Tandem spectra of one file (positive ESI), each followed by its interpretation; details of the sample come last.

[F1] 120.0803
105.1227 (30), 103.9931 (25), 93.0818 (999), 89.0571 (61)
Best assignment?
Tentative composition C8H10N+. A better scan would help confirm this. Much of the strong signal is not assigned to this ion. Eluted at 490 s.

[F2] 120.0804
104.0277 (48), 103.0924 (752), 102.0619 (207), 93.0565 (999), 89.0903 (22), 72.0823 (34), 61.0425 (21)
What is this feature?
Tentative composition C8H10N+. A better scan would help confirm this. Estimated probability 0.89. Eluted at 491 s.

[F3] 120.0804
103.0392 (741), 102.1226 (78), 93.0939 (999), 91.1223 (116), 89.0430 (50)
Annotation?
Tentative composition C8H10N+. A better scan would help confirm this. Much of the strong signal is not assigned to this ion. Eluted at 492 s.

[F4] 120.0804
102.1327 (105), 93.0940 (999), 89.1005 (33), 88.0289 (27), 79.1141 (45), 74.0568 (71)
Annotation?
Tentative composition C8H10N+. A better scan would help confirm this. Much of the strong signal is not assigned to this ion. Eluted at 493 s.

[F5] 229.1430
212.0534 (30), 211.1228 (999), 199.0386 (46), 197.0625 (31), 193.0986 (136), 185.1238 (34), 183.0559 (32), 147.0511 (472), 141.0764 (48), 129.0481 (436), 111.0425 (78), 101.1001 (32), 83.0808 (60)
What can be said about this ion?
Tentative composition C12H21O4+. A better scan would help confirm this. Much of the strong signal is not assigned to this ion. Eluted at 494 s.

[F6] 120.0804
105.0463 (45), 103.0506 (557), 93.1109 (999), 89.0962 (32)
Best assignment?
Tentative composition C8H10N+. A better scan would help confirm this. Much of the strong signal is not assigned to this ion. Eluted at 494 s.

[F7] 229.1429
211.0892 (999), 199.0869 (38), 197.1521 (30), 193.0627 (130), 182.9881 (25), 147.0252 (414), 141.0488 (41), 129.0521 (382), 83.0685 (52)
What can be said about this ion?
Tentative composition C12H21O4+. A better scan would help confirm this. Much of the strong signal is not assigned to this ion. Eluted at 495 s.

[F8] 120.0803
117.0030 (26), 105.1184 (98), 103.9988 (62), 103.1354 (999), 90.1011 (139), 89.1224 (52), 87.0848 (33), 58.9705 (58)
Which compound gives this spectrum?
Tentative composition C8H10N+. A better scan would help confirm this. Much of the strong signal is not assigned to this ion. Eluted at 495 s.

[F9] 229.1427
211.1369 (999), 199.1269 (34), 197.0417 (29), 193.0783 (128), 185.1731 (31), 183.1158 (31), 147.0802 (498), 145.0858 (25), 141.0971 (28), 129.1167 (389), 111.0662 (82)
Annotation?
Tentative composition C12H21O4+. A better scan would help confirm this. Much of the strong signal is not assigned to this ion. Eluted at 496 s.

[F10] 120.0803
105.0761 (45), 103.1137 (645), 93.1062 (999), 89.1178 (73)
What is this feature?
Tentative composition C8H10N+. Much of the strong signal is not assigned to this ion. Eluted at 496 s.

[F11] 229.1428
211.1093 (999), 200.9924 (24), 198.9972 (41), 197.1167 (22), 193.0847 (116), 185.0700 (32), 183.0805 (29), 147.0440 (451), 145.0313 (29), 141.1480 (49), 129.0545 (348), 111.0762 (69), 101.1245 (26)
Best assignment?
Tentative composition C12H21O4+. A better scan would help confirm this. Much of the strong signal is not assigned to this ion. Eluted at 496 s.

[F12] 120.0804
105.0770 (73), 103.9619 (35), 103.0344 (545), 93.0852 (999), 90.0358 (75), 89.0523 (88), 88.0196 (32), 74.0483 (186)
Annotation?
Tentative composition C8H10N+. A better scan would help confirm this. Much of the strong signal is not assigned to this ion. Eluted at 497 s.

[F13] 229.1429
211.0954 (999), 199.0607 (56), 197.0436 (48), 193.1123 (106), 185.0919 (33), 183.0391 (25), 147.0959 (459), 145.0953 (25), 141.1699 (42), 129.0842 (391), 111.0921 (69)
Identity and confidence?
Tentative composition C12H21O4+. A better scan would help confirm this. Much of the strong signal is not assigned to this ion. Eluted at 498 s.

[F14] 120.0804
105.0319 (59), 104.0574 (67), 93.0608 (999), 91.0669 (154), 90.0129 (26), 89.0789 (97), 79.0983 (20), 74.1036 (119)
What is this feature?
Tentative composition C8H10N+. A better scan would help confirm this. Much of the strong signal is not assigned to this ion. Eluted at 498 s.

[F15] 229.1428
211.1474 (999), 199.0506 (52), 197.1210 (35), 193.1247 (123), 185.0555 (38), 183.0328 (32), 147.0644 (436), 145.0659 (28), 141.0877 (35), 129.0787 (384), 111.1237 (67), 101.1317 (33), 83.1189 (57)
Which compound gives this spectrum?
Ion formula C12H21O4+; adduct and structure open. A better scan would help confirm this. Much of the strong signal is not assigned to this ion. Eluted at 499 s.

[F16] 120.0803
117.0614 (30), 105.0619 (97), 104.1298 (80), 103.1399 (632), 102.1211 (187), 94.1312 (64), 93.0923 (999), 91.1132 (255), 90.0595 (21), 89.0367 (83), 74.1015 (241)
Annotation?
Tentative composition C8H10N+. A better scan would help confirm this. Much of the strong signal is not assigned to this ion. Eluted at 499 s.

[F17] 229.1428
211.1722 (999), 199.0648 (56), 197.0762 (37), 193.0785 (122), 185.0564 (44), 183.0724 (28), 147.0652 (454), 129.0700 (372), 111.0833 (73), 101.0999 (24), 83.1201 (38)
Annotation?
Ion formula C12H21O4+; adduct and structure open. A better scan would help confirm this. Much of the strong signal is not assigned to this ion. Eluted at 500 s.

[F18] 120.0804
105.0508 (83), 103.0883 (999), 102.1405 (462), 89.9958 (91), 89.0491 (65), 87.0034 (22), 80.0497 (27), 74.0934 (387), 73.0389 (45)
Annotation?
Tentative composition C8H10N+. A better scan would help confirm this. Much of the strong signal is not assigned to this ion. Eluted at 501 s.

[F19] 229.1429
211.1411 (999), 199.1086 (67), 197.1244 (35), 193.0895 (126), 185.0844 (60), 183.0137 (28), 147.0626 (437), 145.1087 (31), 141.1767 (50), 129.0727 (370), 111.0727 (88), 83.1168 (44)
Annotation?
Tentative composition C12H21O4+. A better scan would help confirm this. Much of the strong signal is not assigned to this ion. Eluted at 501 s.

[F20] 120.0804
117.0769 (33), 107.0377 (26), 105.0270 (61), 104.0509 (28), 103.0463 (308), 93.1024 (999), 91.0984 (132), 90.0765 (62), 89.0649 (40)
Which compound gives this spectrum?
Tentative composition C8H10N+. A better scan would help confirm this. Much of the strong signal is not assigned to this ion. Eluted at 502 s.

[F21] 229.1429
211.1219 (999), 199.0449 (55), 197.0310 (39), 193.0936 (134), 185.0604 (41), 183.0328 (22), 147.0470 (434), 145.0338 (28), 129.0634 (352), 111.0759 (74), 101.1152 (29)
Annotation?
Tentative composition C12H21O4+. A better scan would help confirm this. Much of the strong signal is not assigned to this ion. Eluted at 502 s.

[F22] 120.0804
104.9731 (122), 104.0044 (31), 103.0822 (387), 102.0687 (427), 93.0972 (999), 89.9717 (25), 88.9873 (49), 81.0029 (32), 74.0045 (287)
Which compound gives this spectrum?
Tentative composition C8H10N+. A better scan would help confirm this. Much of the strong signal is not assigned to this ion. Eluted at 503 s.

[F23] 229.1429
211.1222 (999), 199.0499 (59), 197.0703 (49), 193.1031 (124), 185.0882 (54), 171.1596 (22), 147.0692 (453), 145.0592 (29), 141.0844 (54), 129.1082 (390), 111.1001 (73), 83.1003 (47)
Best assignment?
Tentative composition C12H21O4+. A better scan would help confirm this. Much of the strong signal is not assigned to this ion. Eluted at 503 s.

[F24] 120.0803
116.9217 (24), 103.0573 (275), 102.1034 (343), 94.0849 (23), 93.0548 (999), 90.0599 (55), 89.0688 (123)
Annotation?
Tentative composition C8H10N+. A better scan would help confirm this. Much of the strong signal is not assigned to this ion. Eluted at 504 s.

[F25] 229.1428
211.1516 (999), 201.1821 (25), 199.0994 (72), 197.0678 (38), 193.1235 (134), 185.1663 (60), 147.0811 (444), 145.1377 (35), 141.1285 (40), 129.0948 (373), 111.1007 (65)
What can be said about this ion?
Tentative composition C12H21O4+. A better scan would help confirm this. Much of the strong signal is not assigned to this ion. Eluted at 504 s.

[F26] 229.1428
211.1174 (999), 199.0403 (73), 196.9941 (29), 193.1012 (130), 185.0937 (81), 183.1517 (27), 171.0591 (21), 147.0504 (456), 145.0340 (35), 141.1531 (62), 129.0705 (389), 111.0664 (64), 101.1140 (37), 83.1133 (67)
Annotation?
Tentative composition C12H21O4+. A better scan would help confirm this. Much of the strong signal is not assigned to this ion. Eluted at 505 s.

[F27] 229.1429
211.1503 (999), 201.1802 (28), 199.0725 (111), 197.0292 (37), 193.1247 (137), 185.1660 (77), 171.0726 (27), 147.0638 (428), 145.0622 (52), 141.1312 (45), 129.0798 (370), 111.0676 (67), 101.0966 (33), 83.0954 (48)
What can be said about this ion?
Ion formula C12H21O4+; adduct and structure open. A better scan would help confirm this. Much of the strong signal is not assigned to this ion. Eluted at 506 s.

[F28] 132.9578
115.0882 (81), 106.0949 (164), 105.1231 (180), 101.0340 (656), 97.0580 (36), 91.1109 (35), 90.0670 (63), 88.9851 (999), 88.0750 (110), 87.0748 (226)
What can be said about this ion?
Reads as inorganic or metal-containing ion. A better scan would help confirm this. Estimated probability 0.64. Eluted at 506 s.

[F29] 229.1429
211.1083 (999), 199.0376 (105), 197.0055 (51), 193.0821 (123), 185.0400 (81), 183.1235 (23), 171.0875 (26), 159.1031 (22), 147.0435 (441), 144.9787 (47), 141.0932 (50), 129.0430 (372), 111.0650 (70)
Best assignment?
Tentative composition C12H21O4+. A better scan would help confirm this. Much of the strong signal is not assigned to this ion. Eluted at 507 s.

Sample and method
Source: Homo sapiens
Instrument: LTQ Orbitrap Velos (Thermo Scientific)
Material: maternal plasma
Title: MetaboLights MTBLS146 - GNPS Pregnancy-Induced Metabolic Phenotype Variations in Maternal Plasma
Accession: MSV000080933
